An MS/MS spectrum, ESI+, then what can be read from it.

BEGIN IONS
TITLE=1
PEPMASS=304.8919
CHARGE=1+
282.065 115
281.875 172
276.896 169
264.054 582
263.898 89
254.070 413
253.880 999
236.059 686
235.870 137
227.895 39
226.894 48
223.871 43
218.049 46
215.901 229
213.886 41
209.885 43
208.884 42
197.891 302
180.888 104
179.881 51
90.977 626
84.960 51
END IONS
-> Reads as inorganic or metal-containing ion. Confidence 0.80. Observed at 3.0 min.

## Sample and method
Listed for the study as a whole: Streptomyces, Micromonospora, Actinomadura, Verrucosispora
Mass spectrometer: Q Exactive
Method: Q Exactive, C18, positive mode
Time: 7 days
Strain: PTE-014
Material: bacterial culture crude extract
Medium: medium A1
Extract: ethyl acetate
Study: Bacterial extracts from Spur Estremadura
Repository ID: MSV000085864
